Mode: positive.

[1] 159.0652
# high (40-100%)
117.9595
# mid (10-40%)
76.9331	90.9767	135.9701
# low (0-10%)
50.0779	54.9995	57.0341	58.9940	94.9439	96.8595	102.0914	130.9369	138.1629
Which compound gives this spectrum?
Reads as inorganic or metal-containing ion. RT 7.2 min.

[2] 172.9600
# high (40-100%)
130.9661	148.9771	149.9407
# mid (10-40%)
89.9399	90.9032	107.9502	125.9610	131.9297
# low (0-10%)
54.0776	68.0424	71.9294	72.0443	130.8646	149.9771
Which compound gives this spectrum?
Reads as inorganic or metal-containing ion. RT 6.9 min.

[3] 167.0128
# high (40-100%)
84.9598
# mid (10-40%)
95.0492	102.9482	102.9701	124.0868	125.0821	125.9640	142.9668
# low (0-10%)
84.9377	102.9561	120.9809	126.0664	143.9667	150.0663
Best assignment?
Reads as inorganic or metal-containing ion. RT 7.7 min.

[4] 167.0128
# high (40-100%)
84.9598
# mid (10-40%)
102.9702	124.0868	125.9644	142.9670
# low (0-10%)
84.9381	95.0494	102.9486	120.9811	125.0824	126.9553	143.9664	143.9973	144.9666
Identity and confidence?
Reads as inorganic or metal-containing ion. RT 7.0 min.

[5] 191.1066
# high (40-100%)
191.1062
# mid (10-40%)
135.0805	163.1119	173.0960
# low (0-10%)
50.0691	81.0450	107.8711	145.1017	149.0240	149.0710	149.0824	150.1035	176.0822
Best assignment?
Ion C12H15O2+, likely [M+H]+ of C12H14O2; structure open. RT 7.6 min.
Assigned peaks: 191.1062 precursor; 176.0822 C11H12O2+•; 173.0960 C12H13O+; 163.1119 C11H15O+; 150.1035 C10H14O+•; 145.1017 C11H13+; 135.0805 C9H11O+

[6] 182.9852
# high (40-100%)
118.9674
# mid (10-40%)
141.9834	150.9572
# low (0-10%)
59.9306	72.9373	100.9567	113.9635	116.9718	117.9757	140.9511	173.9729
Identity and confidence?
Reads as inorganic or metal-containing ion. RT 7.5 min.

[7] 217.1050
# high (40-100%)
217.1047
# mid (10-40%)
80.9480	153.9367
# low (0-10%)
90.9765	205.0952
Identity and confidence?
Reads as inorganic or metal-containing ion. A better scan would help confirm this. RT 7.3 min.

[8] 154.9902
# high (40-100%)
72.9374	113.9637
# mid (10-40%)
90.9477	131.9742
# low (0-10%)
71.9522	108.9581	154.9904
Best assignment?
Reads as inorganic or metal-containing ion. RT 7.2 min.

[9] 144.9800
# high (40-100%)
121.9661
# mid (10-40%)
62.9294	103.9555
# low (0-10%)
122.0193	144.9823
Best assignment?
Reads as inorganic or metal-containing ion. A better scan would help confirm this. RT 7.5 min.

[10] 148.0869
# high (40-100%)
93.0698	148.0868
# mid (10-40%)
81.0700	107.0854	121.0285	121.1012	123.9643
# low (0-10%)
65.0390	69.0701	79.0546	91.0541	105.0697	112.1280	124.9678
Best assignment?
Ion C8H10N3+, likely [M+H]+ of C8H9N3; structure open. RT 6.9 min.

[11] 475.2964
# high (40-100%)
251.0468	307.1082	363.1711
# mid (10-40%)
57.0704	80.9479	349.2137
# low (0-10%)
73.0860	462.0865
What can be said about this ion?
Tentatively bis(2,4-ditert-butylphenyl) hydrogen phosphate, CC(C)(C)c1ccc(OP(=O)(O)Oc2ccc(C(C)(C)C)cc2C(C)(C)C)c(C(C)(C)C)c1 (C28H43O4P, [M+H]+). Likely class: Organic phosphoric acids and derivatives. RT 7.8 min.
Assigned peaks: 363.1711 C20H28O4P+; 307.1082 C16H20O4P+; 251.0468 C12H12O4P+; 57.0704 C4H9+
Structure candidates for C28H43O4P [M+H]+, most likely first: bis(2,4-ditert-butylphenyl) hydrogen phosphate, CC(C)(C)c1ccc(OP(=O)(O)Oc2ccc(C(C)(C)C)cc2C(C)(C)C)c(C(C)(C)C)c1 56%; not listed 44%

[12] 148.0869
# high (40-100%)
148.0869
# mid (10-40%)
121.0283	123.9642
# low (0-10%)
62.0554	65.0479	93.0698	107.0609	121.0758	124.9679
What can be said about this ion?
Tentative composition C8H10N3+. RT 7.3 min.

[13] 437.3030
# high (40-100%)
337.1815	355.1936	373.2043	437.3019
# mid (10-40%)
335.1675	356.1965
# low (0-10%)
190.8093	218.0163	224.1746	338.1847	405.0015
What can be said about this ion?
The ion is C27H42NaO3+. This ion alone may not settle the call. Some main peaks are unassigned, so the spectrum may be mixed. RT 6.9 min.

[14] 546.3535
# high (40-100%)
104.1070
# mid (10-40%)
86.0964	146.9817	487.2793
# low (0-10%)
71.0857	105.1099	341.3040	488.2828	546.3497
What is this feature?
Ion C26H54NNaO7P+, likely [M+Na]+ of C26H54NO7P; structure open. Likely class: Glycerophospholipids. RT 6.9 min.
Assigned peaks: 546.3497 precursor; 487.2793 C23H45NaO7P+; 341.3040 C21H41O3+; 146.9817 C2H5NaO4P+; 104.1070 C5H14NO+; 86.0964 C5H12N+

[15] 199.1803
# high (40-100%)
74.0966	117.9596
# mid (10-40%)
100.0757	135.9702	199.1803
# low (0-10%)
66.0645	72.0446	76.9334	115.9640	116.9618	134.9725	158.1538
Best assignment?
Ion C11H23N2O+, likely [M+H]+ of C11H22N2O; structure open. Likely class: Organic carbonic acids and derivatives. RT 7.3 min.
Assigned peaks: 199.1803 precursor; 158.1538 C9H20NO+; 100.0757 C5H10NO+; 74.0966 C4H12N+; 72.0446 C3H6NO+
Structure candidates for C11H22N2O [M+H]+, most likely first: 3-cyclohexyl-1,1-diethylurea, CCN(CC)C(=O)NC1CCCCC1 49%; not listed 51%

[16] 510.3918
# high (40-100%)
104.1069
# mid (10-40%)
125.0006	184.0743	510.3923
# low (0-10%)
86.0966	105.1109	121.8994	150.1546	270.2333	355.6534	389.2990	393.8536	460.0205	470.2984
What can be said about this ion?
Ion C26H57NO6P+, likely [M+H]+ of C26H56NO6P; structure open. Likely class: Glycerophospholipids. A better scan would help confirm this. RT 7.1 min.
Assigned peaks: 510.3923 precursor; 184.0743 C5H15NO4P+; 125.0006 C2H6O4P+; 104.1069 C5H14NO+; 86.0966 C5H12N+

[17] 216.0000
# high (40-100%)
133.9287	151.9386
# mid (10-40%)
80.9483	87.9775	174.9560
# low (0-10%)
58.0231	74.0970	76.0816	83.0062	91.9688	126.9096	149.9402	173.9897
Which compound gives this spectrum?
Reads as inorganic or metal-containing ion. RT 7.7 min.

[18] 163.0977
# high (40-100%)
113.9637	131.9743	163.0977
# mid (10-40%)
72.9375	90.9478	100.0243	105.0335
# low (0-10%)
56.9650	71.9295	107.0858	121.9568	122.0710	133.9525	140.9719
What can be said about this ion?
Tentative composition C8H11N4+. This spectrum alone may not be enough to confirm it. Some main peaks are unassigned, so the spectrum may be mixed. RT 7.0 min.

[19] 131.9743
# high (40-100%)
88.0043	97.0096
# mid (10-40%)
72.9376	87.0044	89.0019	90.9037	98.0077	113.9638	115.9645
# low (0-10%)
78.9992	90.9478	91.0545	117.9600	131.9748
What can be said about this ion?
Precursor loses H2O to 113.9638. No formula scored well. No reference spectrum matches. RT 7.6 min.

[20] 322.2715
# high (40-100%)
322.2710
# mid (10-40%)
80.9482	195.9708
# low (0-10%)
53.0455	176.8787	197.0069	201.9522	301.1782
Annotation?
The ion is C18H37NNaO2+. This ion alone may not settle the call. RT 7.2 min.

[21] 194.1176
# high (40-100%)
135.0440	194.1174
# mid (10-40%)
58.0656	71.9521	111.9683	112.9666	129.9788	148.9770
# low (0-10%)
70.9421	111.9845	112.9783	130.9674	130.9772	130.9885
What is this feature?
Ion C11H16NO2+, likely [M]+ of C11H16NO2; structure open. RT 7.0 min.

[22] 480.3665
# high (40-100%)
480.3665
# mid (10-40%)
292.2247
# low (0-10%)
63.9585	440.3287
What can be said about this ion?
Tentative composition C26H51NNaO5+. RT 7.4 min.
Assigned peaks: 480.3665 precursor; 292.2247 C16H31NNaO2+

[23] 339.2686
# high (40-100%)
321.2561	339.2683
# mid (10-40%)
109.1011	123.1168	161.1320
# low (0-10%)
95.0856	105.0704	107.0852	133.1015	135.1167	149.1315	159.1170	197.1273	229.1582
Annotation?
The ion is C24H35O+. RT 6.9 min.
Assigned peaks: 339.2683 precursor; 229.1582 C16H21O+; 161.1320 C12H17+; 159.1170 C12H15+; 149.1315 C11H17+; 135.1167 C10H15+; 133.1015 C10H13+; 123.1168 C9H15+; 109.1011 C8H13+; 107.0852 C8H11+; 105.0704 C8H9+; 95.0856 C7H11+

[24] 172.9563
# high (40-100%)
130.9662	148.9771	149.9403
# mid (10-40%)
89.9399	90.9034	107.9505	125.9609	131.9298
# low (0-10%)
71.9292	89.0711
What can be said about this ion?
Reads as inorganic or metal-containing ion. RT 7.2 min.

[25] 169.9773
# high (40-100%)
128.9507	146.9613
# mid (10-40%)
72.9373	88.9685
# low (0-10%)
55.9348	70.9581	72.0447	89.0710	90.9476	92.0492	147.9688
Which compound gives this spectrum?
Reads as inorganic or metal-containing ion. RT 7.6 min.

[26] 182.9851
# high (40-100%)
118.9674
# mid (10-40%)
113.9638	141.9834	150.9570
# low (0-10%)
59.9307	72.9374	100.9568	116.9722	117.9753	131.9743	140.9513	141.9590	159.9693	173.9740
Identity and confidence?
Reads as inorganic or metal-containing ion. RT 7.0 min.

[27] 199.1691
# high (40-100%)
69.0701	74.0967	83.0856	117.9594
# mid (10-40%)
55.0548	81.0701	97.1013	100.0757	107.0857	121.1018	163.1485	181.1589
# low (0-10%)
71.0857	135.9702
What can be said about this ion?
The ion is C12H23O2+. RT 7.0 min.
Assigned peaks: 181.1589 C12H21O+; 163.1485 C12H19+; 121.1018 C9H13+; 107.0857 C8H11+; 97.1013 C7H13+; 83.0856 C6H11+; 81.0701 C6H9+; 71.0857 C5H11+; 69.0701 C5H9+; 55.0548 C4H7+

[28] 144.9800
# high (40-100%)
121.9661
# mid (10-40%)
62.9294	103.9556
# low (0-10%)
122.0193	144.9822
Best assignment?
Reads as inorganic or metal-containing ion. A better scan would help confirm this. RT 7.1 min.

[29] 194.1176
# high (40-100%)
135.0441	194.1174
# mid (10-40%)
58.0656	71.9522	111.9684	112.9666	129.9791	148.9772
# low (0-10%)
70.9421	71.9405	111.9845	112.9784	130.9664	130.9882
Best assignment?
Ion C11H16NO2+, likely [M]+ of C11H16NO2; structure open. RT 7.5 min.

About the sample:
Source: Rattus
Instrument: Q Exactive
Preparation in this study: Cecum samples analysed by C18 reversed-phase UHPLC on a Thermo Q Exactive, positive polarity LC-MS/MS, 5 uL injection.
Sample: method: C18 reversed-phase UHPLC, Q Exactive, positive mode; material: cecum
Dataset: SEED - Rat Cecum
Repository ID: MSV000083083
